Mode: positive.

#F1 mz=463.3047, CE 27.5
  57.071 = 0.099 C4H9+
  69.071 = 0.233 C5H9+
  69.969 = 0.115
  107.086 = 0.128 C8H11+
  123.117 = 0.429 C9H15+
  135.117 = 0.217 C10H15+
  165.055 = 0.944 C9H9O3+
  219.101 = 0.703 C13H15O3+
  221.117 = 0.525 C13H17O3+
  237.112 = 1.000 C13H17O4+
  287.164 = 0.659 C18H23O3+ (C9H20O3 lost)
  305.174 = 0.221 C18H25O4+ (C9H18O2 lost)
  359.221 = 0.498 C22H31O4+ (C5H12O2 lost)
  371.221 = 0.108
Interpretation: C27H43O6+; most likely C27H42O6 as [M+H]+. No structure assigned.

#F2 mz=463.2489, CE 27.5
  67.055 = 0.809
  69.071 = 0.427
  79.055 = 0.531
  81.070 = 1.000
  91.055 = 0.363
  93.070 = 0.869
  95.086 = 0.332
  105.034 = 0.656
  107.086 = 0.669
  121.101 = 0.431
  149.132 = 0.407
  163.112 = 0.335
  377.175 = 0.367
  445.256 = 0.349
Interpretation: By mass alone: 163.112 C11H15O+, 149.132 C11H17+, 121.101 C9H13+, 107.086 C8H11+, 95.086 C7H11+, 93.070 C7H9+, 91.055 C7H7+, 81.070 C6H9+, 79.055 C6H7+, 69.071 C5H9+, 67.055 C5H7+. Commonly read as 91.055 (benzyl or tropylium), though other structures fit. Tentative formulas, best first: C29H35O5+ 0.17.

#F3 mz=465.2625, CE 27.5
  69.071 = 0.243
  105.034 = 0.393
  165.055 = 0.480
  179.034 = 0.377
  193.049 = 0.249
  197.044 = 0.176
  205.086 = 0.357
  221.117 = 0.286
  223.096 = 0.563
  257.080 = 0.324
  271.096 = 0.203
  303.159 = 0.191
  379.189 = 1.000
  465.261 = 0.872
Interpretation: By mass alone: 69.071 C5H9+.

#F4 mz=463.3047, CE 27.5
  69.071 = 0.142 C5H9+
  123.117 = 0.164 C9H15+
  135.117 = 0.082 C10H15+
  163.075 = 0.073 C10H11O2+
  165.055 = 0.650 C9H9O3+
  177.091 = 0.125 C11H13O2+
  205.086 = 0.662 C12H13O3+
  221.117 = 0.336 C13H17O3+
  223.096 = 1.000 C12H15O4+
  287.164 = 0.260 C18H23O3+ (C9H20O3 lost)
  291.159 = 0.131 C17H23O4+ (C10H20O2 lost)
  345.206 = 0.346 C21H29O4+ (C6H14O2 lost)
  357.206 = 0.062
  413.267 = 0.050
Interpretation: C27H43O6+; most likely C27H42O6 as [M+H]+. No structure assigned.

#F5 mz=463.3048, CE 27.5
  69.071 = 0.162 C5H9+
  73.066 = 0.132 C4H9O+
  123.117 = 0.240 C9H15+
  135.117 = 0.165 C10H15+
  165.055 = 0.647 C9H9O3+
  177.091 = 0.143 C11H13O2+
  205.086 = 0.658 C12H13O3+
  221.117 = 0.361 C13H17O3+
  223.096 = 1.000 C12H15O4+
  287.164 = 0.459 C18H23O3+ (C9H20O3 lost)
  291.159 = 0.116 C17H23O4+ (C10H20O2 lost)
  343.227 = 0.084 C22H31O3+ (C5H12O3 lost)
  345.206 = 0.622 C21H29O4+ (C6H14O2 lost)
  357.205 = 0.121
Interpretation: C27H43O6+; most likely C27H42O6 as [M+H]+. No structure assigned.

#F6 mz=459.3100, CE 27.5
  57.071 = 0.123 C4H9+
  69.071 = 0.261 C5H9+
  121.101 = 0.108 C9H13+
  123.117 = 0.120 C9H15+
  135.117 = 0.107 C10H15+
  165.055 = 0.954 C9H9O3+
  177.055 = 0.137 C10H9O3+
  191.070 = 0.105 C11H11O3+
  221.117 = 0.418 C13H17O3+
  233.117 = 0.412 C14H17O3+
  251.128 = 1.000 C14H19O4+
  287.164 = 0.377 C18H23O3+ (C10H20O2 lost)
  357.205 = 0.101
  373.238 = 0.263 C23H33O4+ (C5H10O lost)
Interpretation: Best ion formula, uncertain: C28H43O5+.

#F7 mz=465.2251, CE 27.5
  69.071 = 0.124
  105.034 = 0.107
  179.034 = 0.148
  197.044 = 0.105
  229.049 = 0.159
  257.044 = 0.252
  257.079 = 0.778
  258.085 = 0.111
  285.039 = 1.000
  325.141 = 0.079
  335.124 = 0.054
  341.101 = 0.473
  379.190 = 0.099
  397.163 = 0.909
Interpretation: Neutral losses: C5H8 to 397.163. By mass alone: 69.071 C5H9+. Tentative formulas, best first: C26H34NaO6+ 0.10.

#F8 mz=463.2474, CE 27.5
  69.071 = 0.219 C5H9+
  93.070 = 0.141 C7H9+
  105.034 = 0.459 C7H5O+
  107.086 = 0.131 C8H11+
  121.029 = 0.450 C7H5O2+
  121.101 = 0.176 C9H13+
  133.101 = 0.113 C10H13+
  179.034 = 1.000 C9H7O4+
  197.044 = 0.510 C9H9O5+
  257.080 = 0.833 C15H13O4+
  273.075 = 0.340 C15H13O5+ (C14H22 lost)
  377.174 = 0.708 C24H25O4+ (C5H10O lost)
  395.185 = 0.643 C24H27O5+ (C5H8 lost)
  463.248 = 0.154 C29H35O5+ (precursor)
Interpretation: Best ion formula, uncertain: C29H35O5+.

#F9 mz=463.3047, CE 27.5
  69.071 = 0.149 C5H9+
  123.117 = 0.161 C9H15+
  153.055 = 0.069 C8H9O3+
  165.055 = 0.820 C9H9O3+
  177.055 = 0.132 C10H9O3+
  177.091 = 0.111 C11H13O2+
  219.101 = 0.516 C13H15O3+
  221.117 = 0.455 C13H17O3+
  237.112 = 1.000 C13H17O4+
  287.164 = 0.327 C18H23O3+ (C9H20O3 lost)
  305.174 = 0.234 C18H25O4+ (C9H18O2 lost)
  343.227 = 0.086 C22H31O3+ (C5H12O3 lost)
  359.221 = 0.307 C22H31O4+ (C5H12O2 lost)
  377.232 = 0.156 C22H33O5+ (C5H10O lost)
Interpretation: C27H43O6+; most likely C27H42O6 as [M+H]+. No structure assigned.

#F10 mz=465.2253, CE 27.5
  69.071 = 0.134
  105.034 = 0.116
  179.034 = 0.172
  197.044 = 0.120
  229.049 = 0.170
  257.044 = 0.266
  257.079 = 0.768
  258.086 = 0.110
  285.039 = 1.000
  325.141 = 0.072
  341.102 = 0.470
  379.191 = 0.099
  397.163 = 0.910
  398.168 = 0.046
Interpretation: Neutral losses: C5H8 to 397.163. By mass alone: 69.071 C5H9+. Tentative formulas, best first: C26H34NaO6+ 0.10.

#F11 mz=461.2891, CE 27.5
  57.071 = 0.496 C4H9+
  93.070 = 0.564 C7H9+
  105.070 = 0.845 C8H9+
  107.086 = 0.609 C8H11+
  135.117 = 0.899 C10H15+
  137.096 = 0.562 C9H13O+
  141.091 = 0.626 C8H13O2+
  173.096 = 1.000 C12H13O+
  175.112 = 0.823 C12H15O+
  183.102 = 0.607 C10H15O3+
  235.132 = 0.581 C14H19O3+
  359.221 = 0.655 C22H31O4+ (C5H10O2 lost)
  377.232 = 0.814 C22H33O5+ (C5H8O lost)
  461.292 = 0.905 C27H41O6+ (precursor)
Interpretation: Best ion formula, uncertain: C27H41O6+.

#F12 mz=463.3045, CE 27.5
  57.071 = 0.104 C4H9+
  69.071 = 0.203 C5H9+
  123.117 = 0.254 C9H15+
  135.117 = 0.160 C10H15+
  165.055 = 0.886 C9H9O3+
  177.091 = 0.117 C11H13O2+
  219.101 = 0.710 C13H15O3+
  221.117 = 0.540 C13H17O3+
  237.112 = 1.000 C13H17O4+
  287.164 = 0.561 C18H23O3+ (C9H20O3 lost)
  305.174 = 0.217 C18H25O4+ (C9H18O2 lost)
  343.226 = 0.146 C22H31O3+ (C5H12O3 lost)
  359.221 = 0.503 C22H31O4+ (C5H12O2 lost)
  371.221 = 0.097
Interpretation: C27H43O6+; most likely C27H42O6 as [M+H]+. No structure assigned.

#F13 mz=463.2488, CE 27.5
  69.071 = 0.461 C5H9+
  93.070 = 0.243 C7H9+
  105.034 = 0.605 C7H5O+
  105.070 = 0.216 C8H9+
  107.086 = 0.215 C8H11+
  121.101 = 0.418 C9H13+
  133.101 = 0.195 C10H13+
  165.055 = 0.184 C9H9O3+
  179.034 = 0.858 C9H7O4+
  197.044 = 0.389 C9H9O5+
  249.112 = 0.226 C14H17O4+
  257.081 = 1.000 C15H13O4+
  377.175 = 0.948 C24H25O4+ (C5H10O lost)
  395.185 = 0.560 C24H27O5+ (C5H8 lost)
Interpretation: Best ion formula, uncertain: C29H35O5+.

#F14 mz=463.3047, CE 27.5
  57.071 = 0.079 C4H9+
  69.071 = 0.170 C5H9+
  123.117 = 0.185 C9H15+
  165.055 = 1.000 C9H9O3+
  177.091 = 0.144 C11H13O2+
  191.106 = 0.085 C12H15O2+
  219.101 = 0.728 C13H15O3+
  221.117 = 0.559 C13H17O3+
  237.112 = 0.947 C13H17O4+
  287.164 = 0.323 C18H23O3+ (C9H20O3 lost)
  305.174 = 0.254 C18H25O4+ (C9H18O2 lost)
  343.226 = 0.102 C22H31O3+ (C5H12O3 lost)
  359.221 = 0.262 C22H31O4+ (C5H12O2 lost)
  377.232 = 0.114 C22H33O5+ (C5H10O lost)
Interpretation: C27H43O6+; most likely C27H42O6 as [M+H]+. No structure assigned.

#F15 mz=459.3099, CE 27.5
  57.071 = 0.165 C4H9+
  69.071 = 0.374 C5H9+
  85.065 = 0.102 C5H9O+
  93.070 = 0.261 C7H9+
  107.086 = 0.180 C8H11+
  135.117 = 0.181 C10H15+
  165.055 = 0.212 C9H9O3+
  219.101 = 0.355 C13H15O3+
  237.112 = 0.386 C13H17O4+
  251.127 = 0.101 C14H19O4+
  287.164 = 0.183 C18H23O3+ (C10H20O2 lost)
  319.190 = 0.250 C19H27O4+ (C9H16O lost)
  359.222 = 0.183 C22H31O4+ (C6H12O lost)
  391.248 = 1.000 C23H35O5+ (C5H8 lost)
Interpretation: Best ion formula, uncertain: C28H43O5+.

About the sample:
Organism listed for the study: Hypericum longistylum
Acquired on: Q Exactive
Study: Reference metabolome of Hypericum longistylum, several tissues, redundant spectra removed
